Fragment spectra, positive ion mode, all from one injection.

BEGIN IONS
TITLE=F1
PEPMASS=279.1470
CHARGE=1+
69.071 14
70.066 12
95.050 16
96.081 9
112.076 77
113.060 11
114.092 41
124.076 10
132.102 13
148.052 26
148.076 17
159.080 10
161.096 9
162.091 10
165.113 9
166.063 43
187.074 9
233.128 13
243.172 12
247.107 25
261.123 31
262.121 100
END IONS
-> Tentative composition C12H24ClN2O3+. Estimated probability 0.50. RT 102 s.
Annotated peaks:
262.121 C12H21ClNO3+ loss of NH3
243.172 C12H23N2O3+ loss of HCl
166.063 C6H13ClNO2+ loss of C6H11NO
148.076 C9H10NO+ loss of C3H14ClNO2
148.052 C6H11ClNO+ loss of C6H13NO2
132.102 C6H14NO2+ loss of C6H10ClNO
124.076 C7H10NO+ loss of C5H14ClNO2
114.092 C6H12NO+ loss of C6H12ClNO2
113.060 C6H9O2+ loss of C6H15ClN2O
112.076 C6H10NO+ loss of C6H14ClNO2
96.081 C6H10N+ loss of C6H14ClNO3
95.050 C6H7O+ loss of C6H17ClN2O2
70.066 C4H8N+
69.071 C5H9+

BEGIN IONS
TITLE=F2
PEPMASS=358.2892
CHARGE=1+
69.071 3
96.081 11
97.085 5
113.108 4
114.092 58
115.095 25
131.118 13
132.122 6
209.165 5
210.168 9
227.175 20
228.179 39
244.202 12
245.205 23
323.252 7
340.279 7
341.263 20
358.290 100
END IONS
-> Losses from the precursor: NH3 to 341.263, H2O to 340.279, H2O + NH3 to 323.252. Small ions: 131.118 C6H15N2O+, 114.092 C6H12NO+, 113.108 C6H13N2+, 96.081 C6H10N+, 69.071 C5H9+. Formula: undetermined. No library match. RT 105 s.

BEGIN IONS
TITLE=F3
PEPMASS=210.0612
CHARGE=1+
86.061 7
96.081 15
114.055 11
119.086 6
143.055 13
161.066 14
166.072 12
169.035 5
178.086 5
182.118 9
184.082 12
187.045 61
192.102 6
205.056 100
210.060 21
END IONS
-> Losses from the precursor: CO2 to 166.072. Formula: undetermined. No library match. RT 105 s.

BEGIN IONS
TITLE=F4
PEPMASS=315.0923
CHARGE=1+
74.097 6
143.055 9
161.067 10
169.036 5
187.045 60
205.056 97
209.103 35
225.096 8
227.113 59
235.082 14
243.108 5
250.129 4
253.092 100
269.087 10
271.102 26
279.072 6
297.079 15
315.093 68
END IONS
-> Losses from the precursor: CO2 to 271.102, CH2O2 to 269.087. Small ions: 74.097 C4H12N+. Formula: undetermined. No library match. RT 105 s.

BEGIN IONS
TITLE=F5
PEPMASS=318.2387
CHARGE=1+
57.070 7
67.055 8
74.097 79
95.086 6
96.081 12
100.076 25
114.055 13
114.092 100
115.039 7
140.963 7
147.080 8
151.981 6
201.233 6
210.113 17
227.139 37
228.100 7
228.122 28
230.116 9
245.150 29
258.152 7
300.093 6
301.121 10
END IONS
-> Likely formula C15H28N2O4 ([M+NH4]+, ion C15H32N3O4+). Estimated probability 0.85. RT 107 s.
Annotated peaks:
245.150 C11H21N2O4+ loss of C4H11N
201.233 C12H29N2+ loss of C3H3NO4
147.080 C10H11O+ loss of C5H21N3O3
115.039 C5H7O3+
114.092 C6H12NO+
114.055 C5H8NO2+
100.076 C5H10NO+
96.081 C6H10N+
95.086 C7H11+
74.097 C4H12N+
67.055 C5H7+
57.070 C4H9+

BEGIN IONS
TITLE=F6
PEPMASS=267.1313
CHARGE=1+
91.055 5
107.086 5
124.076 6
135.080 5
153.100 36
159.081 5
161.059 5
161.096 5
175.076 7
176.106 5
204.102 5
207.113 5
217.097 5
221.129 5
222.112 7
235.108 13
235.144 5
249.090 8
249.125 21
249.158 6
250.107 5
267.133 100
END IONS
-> Tentative composition C11H20N2NaO4+. Estimated probability 0.70. RT 108 s.
Annotated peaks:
267.133 precursor
207.113 C11H15N2O2+ loss of H5NaO2
175.076 C11H11O2+ loss of H9N2NaO2
161.059 C10H9O2+ loss of CH11N2NaO2
153.100 C6H14N2NaO+ loss of C5H6O3
135.080 C9H11O+ loss of C2H9N2NaO3
124.076 C7H10NO+ loss of C4H10NNaO3
107.086 C8H11+ loss of C3H9N2NaO4
91.055 C7H7+ loss of C4H13N2NaO4

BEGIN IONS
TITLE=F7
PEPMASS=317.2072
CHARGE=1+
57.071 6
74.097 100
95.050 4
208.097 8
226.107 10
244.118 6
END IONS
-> Small ions: 74.097 C4H12N+. Formula candidates: C15H29N2O5+ (47% of fragment height). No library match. RT 110 s.

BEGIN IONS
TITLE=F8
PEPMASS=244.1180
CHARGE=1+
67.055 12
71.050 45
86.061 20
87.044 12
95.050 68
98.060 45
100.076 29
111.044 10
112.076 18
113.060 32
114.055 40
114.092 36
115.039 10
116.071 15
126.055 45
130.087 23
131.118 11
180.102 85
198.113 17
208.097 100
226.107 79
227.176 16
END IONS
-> Likely formula C11H17NO5 ([M+H]+, ion C11H18NO5+). Estimated probability 0.71. RT 110 s.
Annotated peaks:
226.107 C11H16NO4+ loss of H2O
208.097 C11H14NO3+ loss of 2 H2O
198.113 C10H16NO3+ loss of CH2O2
180.102 C10H14NO2+ loss of CH2O2 + H2O
130.087 C6H12NO2+ loss of C5H6O3
126.055 C6H8NO2+ loss of C5H10O3
116.071 C5H10NO2+ loss of C6H8O3
115.039 C5H7O3+ loss of C6H11NO2
114.092 C6H12NO+ loss of C5H6O4
114.055 C5H8NO2+ loss of C6H10O3
113.060 C6H9O2+ loss of C5H9NO3
112.076 C6H10NO+ loss of C5H8O4
111.044 C6H7O2+ loss of C5H11NO3
100.076 C5H10NO+ loss of C6H8O4
98.060 C5H8NO+ loss of C6H10O4
95.050 C6H7O+ loss of C5H11NO4
87.044 C4H7O2+ loss of C7H11NO3
86.061 C4H8NO+ loss of C7H10O4
71.050 C4H7O+ loss of C7H11NO4
67.055 C5H7+ loss of C6H11NO5

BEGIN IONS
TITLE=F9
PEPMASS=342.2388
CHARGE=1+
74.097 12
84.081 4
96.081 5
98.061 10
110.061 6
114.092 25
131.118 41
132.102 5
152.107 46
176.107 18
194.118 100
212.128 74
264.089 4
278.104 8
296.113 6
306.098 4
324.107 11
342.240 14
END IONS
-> Likely formula C17H31N3O4 ([M+H]+, ion C17H32N3O4+). Estimated probability 0.73. RT 113 s.
Annotated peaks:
342.240 precursor
212.128 C11H18NO3+ loss of C6H14N2O
194.118 C11H16NO2+ loss of C6H16N2O2
176.107 C11H14NO+ loss of C6H18N2O3
152.107 C9H14NO+ loss of C8H18N2O3
132.102 C6H14NO2+
131.118 C6H15N2O+
114.092 C6H12NO+
110.061 C6H8NO+
98.061 C5H8NO+
96.081 C6H10N+
84.081 C5H10N+
74.097 C4H12N+

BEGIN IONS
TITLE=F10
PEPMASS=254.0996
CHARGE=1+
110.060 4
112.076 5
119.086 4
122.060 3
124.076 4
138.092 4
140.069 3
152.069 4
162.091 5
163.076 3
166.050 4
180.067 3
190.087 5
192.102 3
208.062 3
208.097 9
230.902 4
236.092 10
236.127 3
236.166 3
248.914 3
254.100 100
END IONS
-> Likely formula C10H17NO5 ([M+Na]+, ion C10H17NNaO5+). This ion alone may not settle the call. Estimated probability 0.92. RT 113 s.
Annotated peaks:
254.100 precursor
180.067 C9H10NO3+ loss of CH7NaO2
166.050 C8H8NO3+ loss of C2H9NaO2
163.076 C10H11O2+ loss of H6NNaO3
162.091 C10H12NO+ loss of H5NaO4
152.069 C6H11NNaO2+ loss of C4H6O3
140.069 C5H11NNaO2+ loss of C5H6O3
138.092 C8H12NO+ loss of C2H5NaO4
124.076 C7H10NO+ loss of C3H7NaO4
122.060 C7H8NO+ loss of C3H9NaO4
119.086 C9H11+ loss of CH6NNaO5
112.076 C6H10NO+ loss of C4H7NaO4
110.060 C6H8NO+ loss of C4H9NaO4

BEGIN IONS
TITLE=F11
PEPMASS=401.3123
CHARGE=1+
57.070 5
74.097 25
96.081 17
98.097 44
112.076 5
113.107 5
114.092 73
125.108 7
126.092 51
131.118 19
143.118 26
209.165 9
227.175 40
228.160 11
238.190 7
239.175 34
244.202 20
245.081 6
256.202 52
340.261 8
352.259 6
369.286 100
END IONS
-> Likely formula C20H40N4O4 ([M+H]+, ion C20H41N4O4+). Estimated probability 0.88. RT 125 s.
Annotated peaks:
369.286 C19H37N4O3+ loss of CH4O
352.259 C19H34N3O3+ loss of CH7NO
340.261 C18H34N3O3+ loss of C2H7NO
256.202 C13H26N3O2+ loss of C7H15NO2
239.175 C13H23N2O2+ loss of C7H18N2O2
228.160 C12H22NO3+ loss of C8H19N3O
227.175 C12H23N2O2+ loss of C8H18N2O2
209.165 C12H21N2O+ loss of C8H20N2O3
143.118 C7H15N2O+
131.118 C6H15N2O+
126.092 C7H12NO+
125.108 C7H13N2+
114.092 C6H12NO+
113.107 C6H13N2+
112.076 C6H10NO+
98.097 C6H12N+
96.081 C6H10N+
74.097 C4H12N+
57.070 C4H9+

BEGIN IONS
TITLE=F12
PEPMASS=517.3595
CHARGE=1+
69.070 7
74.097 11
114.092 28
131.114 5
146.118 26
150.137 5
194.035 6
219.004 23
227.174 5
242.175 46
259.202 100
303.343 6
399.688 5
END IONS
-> Small ions: 146.118 C7H16NO2+, 114.092 C6H12NO+, 74.097 C4H12N+, 69.070 C5H9+. Formula candidates: C25H49N4O7+ (78% of fragment height). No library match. RT 131 s.

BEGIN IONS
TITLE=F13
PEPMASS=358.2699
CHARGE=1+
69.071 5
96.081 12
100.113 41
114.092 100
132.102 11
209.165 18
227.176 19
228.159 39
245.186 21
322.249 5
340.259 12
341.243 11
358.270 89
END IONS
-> Tentatively 6-[6-(6-aminohexanoylamino)hexanoylamino]hexanoic acid, NCCCCCC(=O)NCCCCCC(=O)NCCCCCC(=O)O (C18H35N3O4, [M+H]+). Estimated probability 0.70. RT 133 s.
Ranked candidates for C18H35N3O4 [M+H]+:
6-[6-(6-aminohexanoylamino)hexanoylamino]hexanoic acid, NCCCCCC(=O)NCCCCCC(=O)NCCCCCC(=O)O: 70%
not listed: 30%
Annotated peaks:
358.270 precursor
341.243 C18H33N2O4+ loss of NH3
322.249 C18H32N3O2+ loss of 2 H2O
245.186 C12H25N2O3+ loss of C6H11NO
228.159 C12H22NO3+ loss of C6H14N2O
227.176 C12H23N2O2+ loss of C6H13NO2
209.165 C12H21N2O+ loss of C6H15NO3
132.102 C6H14NO2+
114.092 C6H12NO+
100.113 C6H14N+
96.081 C6H10N+
69.071 C5H9+

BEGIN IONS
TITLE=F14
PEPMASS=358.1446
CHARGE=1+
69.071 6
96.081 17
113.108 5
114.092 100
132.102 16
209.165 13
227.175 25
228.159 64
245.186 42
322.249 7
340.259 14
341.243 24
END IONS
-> Small ions: 132.102 C6H14NO2+, 114.092 C6H12NO+, 113.108 C6H13N2+, 96.081 C6H10N+, 69.071 C5H9+. Formula: undetermined. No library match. RT 135 s.

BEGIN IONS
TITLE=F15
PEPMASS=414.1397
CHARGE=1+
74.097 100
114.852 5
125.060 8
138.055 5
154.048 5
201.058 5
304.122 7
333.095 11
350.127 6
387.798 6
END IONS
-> Small ions: 125.060 C7H9O2+, 74.097 C4H12N+. Formula: undetermined. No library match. RT 142 s.

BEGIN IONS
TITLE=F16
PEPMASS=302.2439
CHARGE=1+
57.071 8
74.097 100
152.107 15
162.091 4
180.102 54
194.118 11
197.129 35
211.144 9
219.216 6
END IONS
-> Small ions: 152.107 C9H14NO+, 74.097 C4H12N+. Formula candidates: C15H32N3O3+ (36% of fragment height). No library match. RT 143 s.

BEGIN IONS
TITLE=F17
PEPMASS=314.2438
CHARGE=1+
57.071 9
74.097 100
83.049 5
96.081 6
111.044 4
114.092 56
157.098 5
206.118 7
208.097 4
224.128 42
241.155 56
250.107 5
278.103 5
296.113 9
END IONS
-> Tentative composition C16H32N3O3+. Estimated probability 0.55. RT 146 s.
Annotated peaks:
241.155 C12H21N2O3+ loss of C4H11N
157.098 C7H13N2O2+ loss of C9H19NO
114.092 C6H12NO+
111.044 C6H7O2+
96.081 C6H10N+
83.049 C5H7O+
74.097 C4H12N+
57.071 C4H9+

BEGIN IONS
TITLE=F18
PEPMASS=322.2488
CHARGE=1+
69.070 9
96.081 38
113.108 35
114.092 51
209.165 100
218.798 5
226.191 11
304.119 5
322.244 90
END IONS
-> Formula candidates: C18H32N3O2+ (68% of fragment height). Assuming C18H32N3O2+: main product ions: 226.191 C12H24N3O+, 209.165 C12H21N2O+, 114.092 C6H12NO+, 113.108 C6H13N2+, 96.081 C6H10N+, 69.070 C5H9+. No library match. RT 147 s.

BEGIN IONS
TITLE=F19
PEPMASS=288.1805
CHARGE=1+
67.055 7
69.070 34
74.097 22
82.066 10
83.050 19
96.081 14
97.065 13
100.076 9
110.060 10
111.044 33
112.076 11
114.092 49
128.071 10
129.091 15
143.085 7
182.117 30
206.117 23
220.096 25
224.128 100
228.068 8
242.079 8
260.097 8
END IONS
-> Likely formula C14H25NO5 ([M+H]+, ion C14H26NO5+). Estimated probability 0.84. RT 151 s.
Annotated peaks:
224.128 C12H18NO3+ loss of C2H8O2
206.117 C12H16NO2+ loss of C2H10O3
182.117 C10H16NO2+ loss of C4H10O3
143.085 C11H11+ loss of C3H15NO5
129.091 C7H13O2+ loss of C7H13NO3
128.071 C6H10NO2+ loss of C8H16O3
114.092 C6H12NO+ loss of C8H14O4
112.076 C6H10NO+ loss of C8H16O4
111.044 C6H7O2+ loss of C8H19NO3
110.060 C6H8NO+ loss of C8H18O4
100.076 C5H10NO+ loss of C9H16O4
97.065 C6H9O+ loss of C8H17NO4
96.081 C6H10N+ loss of C8H16O5
83.050 C5H7O+
82.066 C5H8N+
74.097 C4H12N+
69.070 C5H9+
67.055 C5H7+

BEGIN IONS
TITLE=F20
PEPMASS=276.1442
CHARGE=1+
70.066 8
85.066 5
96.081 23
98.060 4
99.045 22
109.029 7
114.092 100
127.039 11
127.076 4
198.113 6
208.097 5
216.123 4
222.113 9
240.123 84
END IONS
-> Likely formula C12H21NO6 ([M+H]+, ion C12H22NO6+). Estimated probability 0.84. RT 151 s.
Annotated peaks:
240.123 C12H18NO4+ loss of 2 H2O
222.113 C12H16NO3+ loss of 3 H2O
216.123 C10H18NO4+ loss of C2H4O2
208.097 C11H14NO3+ loss of CH8O3
198.113 C10H16NO3+ loss of C2H6O3
127.076 C7H11O2+ loss of C5H11NO4
127.039 C6H7O3+ loss of C6H15NO3
114.092 C6H12NO+ loss of C6H10O5
109.029 C6H5O2+ loss of C6H17NO4
99.045 C5H7O2+ loss of C7H15NO4
98.060 C5H8NO+ loss of C7H14O5
96.081 C6H10N+ loss of C6H12O6
85.066 C5H9O+ loss of C7H13NO5
70.066 C4H8N+

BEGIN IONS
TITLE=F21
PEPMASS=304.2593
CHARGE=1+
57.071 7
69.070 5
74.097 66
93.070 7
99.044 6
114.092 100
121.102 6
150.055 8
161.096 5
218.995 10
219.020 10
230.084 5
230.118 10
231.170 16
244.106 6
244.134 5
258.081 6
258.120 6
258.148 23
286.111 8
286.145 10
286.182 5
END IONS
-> Small ions: 114.092 C6H12NO+, 99.044 C5H7O2+, 93.070 C7H9+, 74.097 C4H12N+. Formula candidates: C15H34N3O3+ (37% of fragment height). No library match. RT 152 s.

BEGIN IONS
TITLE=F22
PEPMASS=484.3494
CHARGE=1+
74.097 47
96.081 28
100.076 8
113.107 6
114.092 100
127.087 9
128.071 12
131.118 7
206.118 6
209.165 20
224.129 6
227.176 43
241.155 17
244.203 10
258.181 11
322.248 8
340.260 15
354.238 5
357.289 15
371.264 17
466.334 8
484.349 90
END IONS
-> Tentative composition C24H46N5O5+. Estimated probability 0.67. RT 152 s.
Annotated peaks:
484.349 precursor
340.260 C18H34N3O3+ loss of C6H12N2O2
258.181 C12H24N3O3+
244.203 C12H26N3O2+
241.155 C12H21N2O3+
227.176 C12H23N2O2+
224.129 C12H18NO3+
209.165 C12H21N2O+
206.118 C12H16NO2+
131.118 C6H15N2O+
128.071 C6H10NO2+
127.087 C6H11N2O+
114.092 C6H12NO+
113.107 C6H13N2+
100.076 C5H10NO+
96.081 C6H10N+
74.097 C4H12N+

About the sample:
Source given for the study: environmental samples
Acquired on: Q Exactive HF
Preparation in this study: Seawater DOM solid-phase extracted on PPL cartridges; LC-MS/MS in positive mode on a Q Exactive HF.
Extract: PPL solid-phase extraction
Method: LC-MS/MS positive mode, Q Exactive HF
Setting: incubation experiment E1
Material: seawater dissolved organic matter
Study: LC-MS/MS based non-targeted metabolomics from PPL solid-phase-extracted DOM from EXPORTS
